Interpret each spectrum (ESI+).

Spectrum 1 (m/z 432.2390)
peak(85.027, 12); peak(91.053, 16); peak(91.981, 11); peak(92.096, 11); peak(102.066, 11); peak(103.050, 10); peak(104.063, 11) = C8H8+•; peak(105.069, 9) = C8H9+; peak(107.086, 59) = C8H11+; peak(109.869, 10);
peak(111.050, 12); peak(119.085, 100) = C9H11+; peak(120.002, 10); peak(120.090, 19); peak(121.108, 13); peak(129.055, 17) = C6H9O3+; peak(135.081, 88) = C9H11O+; peak(136.088, 9); peak(160.124, 13) = C12H16+•; peak(232.915, 10);
peak(240.885, 10); peak(304.973, 11)
Result: Ion formula C24H34NO6+; adduct and structure open. A better scan would help confirm this. (p = 0.91). It comes off at 6.2 min.

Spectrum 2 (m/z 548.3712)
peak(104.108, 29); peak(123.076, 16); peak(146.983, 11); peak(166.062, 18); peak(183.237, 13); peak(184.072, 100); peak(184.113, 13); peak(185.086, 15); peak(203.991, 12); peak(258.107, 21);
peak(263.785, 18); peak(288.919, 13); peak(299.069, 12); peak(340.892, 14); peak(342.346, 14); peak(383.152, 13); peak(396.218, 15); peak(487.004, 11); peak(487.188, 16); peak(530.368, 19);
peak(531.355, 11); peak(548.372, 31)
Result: Likely the lipid LPC 20:2 (C28H54NO7P, [M+H]+). It comes off at 7.1 min.

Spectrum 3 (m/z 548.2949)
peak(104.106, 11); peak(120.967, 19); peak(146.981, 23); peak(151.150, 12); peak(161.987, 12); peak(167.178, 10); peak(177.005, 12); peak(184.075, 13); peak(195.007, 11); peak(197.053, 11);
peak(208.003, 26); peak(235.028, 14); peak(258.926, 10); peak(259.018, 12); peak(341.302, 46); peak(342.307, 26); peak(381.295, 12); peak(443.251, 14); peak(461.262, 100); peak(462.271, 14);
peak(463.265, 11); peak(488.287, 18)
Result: Tentatively the lipid LPS 18:0 (C24H48NO9P, [M+Na]+). It comes off at 7.3 min.

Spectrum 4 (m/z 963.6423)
peak(117.091, 6) = C6H13O2+; peak(175.133, 6) = C9H19O3+; peak(176.137, 5); peak(235.187, 5); peak(341.303, 20) = C21H41O3+; peak(342.308, 7); peak(462.565, 5); peak(464.314, 21); peak(465.322, 15); peak(482.208, 5);
peak(482.324, 100); peak(483.330, 22); peak(483.379, 6); peak(484.332, 10); peak(499.596, 6); peak(504.310, 6); peak(526.282, 8); peak(563.137, 5); peak(609.206, 6); peak(656.192, 5);
peak(901.164, 6); peak(948.696, 5)
Result: Tentative composition C46H97N2O14P2+. A better scan would help confirm this. (p = 0.71). It comes off at 7.4 min.

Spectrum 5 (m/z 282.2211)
peak(102.092, 10); peak(106.067, 17); peak(134.097, 100) = C9H12N+; peak(135.109, 9); peak(152.014, 5); peak(161.147, 14); peak(166.105, 7); peak(181.024, 7); peak(190.073, 10); peak(196.116, 7);
peak(210.130, 15); peak(210.934, 12); peak(211.130, 5); peak(211.165, 10); peak(228.901, 9); peak(254.175, 5); peak(282.220, 19) = precursor
Result: Tentatively DBDPA, CC(C)(C)c1ccc(Nc2ccc(C(C)(C)C)cc2)cc1 (C20H27N, [M+H]+). Likely class: Benzene and substituted derivatives. (p = 0.52). It comes off at 8.9 min.
Possible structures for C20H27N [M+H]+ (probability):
  DBDPA, CC(C)(C)c1ccc(Nc2ccc(C(C)(C)C)cc2)cc1 0.52
  N-phenyl-4-(2,4,4-trimethylpentan-2-yl)aniline, CC(C)(C)CC(C)(C)c1ccc(Nc2ccccc2)cc1 0.13
  none of these 0.35

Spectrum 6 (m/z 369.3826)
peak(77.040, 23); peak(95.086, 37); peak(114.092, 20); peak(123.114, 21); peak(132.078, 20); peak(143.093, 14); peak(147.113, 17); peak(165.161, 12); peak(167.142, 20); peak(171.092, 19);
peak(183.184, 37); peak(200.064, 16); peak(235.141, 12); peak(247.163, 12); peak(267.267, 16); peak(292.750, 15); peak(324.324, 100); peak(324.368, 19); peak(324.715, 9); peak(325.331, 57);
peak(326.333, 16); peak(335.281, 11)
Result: Tentative composition C23H49N2O+. It comes off at 9.2 min.

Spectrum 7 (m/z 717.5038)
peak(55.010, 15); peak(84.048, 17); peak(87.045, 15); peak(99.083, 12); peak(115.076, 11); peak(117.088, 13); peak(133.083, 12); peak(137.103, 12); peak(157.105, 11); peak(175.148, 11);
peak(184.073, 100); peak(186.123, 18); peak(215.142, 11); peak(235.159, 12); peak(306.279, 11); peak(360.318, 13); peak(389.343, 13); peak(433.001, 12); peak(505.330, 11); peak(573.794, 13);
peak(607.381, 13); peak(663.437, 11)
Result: Small ions: 115.076 C6H11O2+, 87.045 C4H7O2+. It comes off at 9.6 min.

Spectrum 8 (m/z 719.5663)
peak(117.090, 10) = C6H13O2+; peak(125.001, 10); peak(131.034, 5) = C5H7O4+; peak(164.921, 6); peak(171.092, 7) = C11H11N2+; peak(175.135, 6); peak(184.073, 100) = C5H15NO4P+; peak(185.076, 12); peak(203.100, 5); peak(247.010, 5);
peak(325.277, 6); peak(349.269, 5); peak(364.177, 7); peak(524.371, 5) = C26H55NO7P+; peak(535.146, 5); peak(551.330, 10); peak(552.174, 5); peak(552.330, 6); peak(585.769, 5); peak(603.422, 5);
peak(641.829, 7); peak(716.391, 6)
Result: Tentatively the lipid SM 34:1;O3 (C39H79N2O7P, [M+H]+). (p = 0.58). It comes off at 9.6 min.

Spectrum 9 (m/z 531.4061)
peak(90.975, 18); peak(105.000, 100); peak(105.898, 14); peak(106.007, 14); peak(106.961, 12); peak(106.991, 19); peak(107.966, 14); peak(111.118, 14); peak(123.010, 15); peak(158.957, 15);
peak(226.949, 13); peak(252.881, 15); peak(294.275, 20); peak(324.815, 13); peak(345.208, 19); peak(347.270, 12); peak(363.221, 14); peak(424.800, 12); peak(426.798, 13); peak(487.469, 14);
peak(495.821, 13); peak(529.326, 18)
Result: C30H59O5S+; most likely C30H58O5S as [M+H]+. No structure assigned. Some main peaks are unassigned, so the spectrum may be mixed. It comes off at 11.0 min.

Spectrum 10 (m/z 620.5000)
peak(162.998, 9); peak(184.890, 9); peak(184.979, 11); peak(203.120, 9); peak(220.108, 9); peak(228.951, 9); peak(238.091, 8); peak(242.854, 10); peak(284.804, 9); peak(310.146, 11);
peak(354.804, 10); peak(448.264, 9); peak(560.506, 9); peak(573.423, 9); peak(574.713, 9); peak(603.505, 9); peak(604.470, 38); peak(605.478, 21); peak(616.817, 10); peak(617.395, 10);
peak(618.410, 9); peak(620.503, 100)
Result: Tentative composition C34H71NO6P+. It comes off at 11.2 min.

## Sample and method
Organism or sample type: Mus musculus
MS platform: maXis
Preparation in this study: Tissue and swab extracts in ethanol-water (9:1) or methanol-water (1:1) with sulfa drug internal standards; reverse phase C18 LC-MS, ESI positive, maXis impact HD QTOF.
Sample metadata: extract: ethanol-water (9:1); method: extraction ethanol-water (9:1); C18 positive ESI; health: healthy; genotype: specific pathogen free; sex: female
Project: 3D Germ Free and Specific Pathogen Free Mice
Tags: mouse
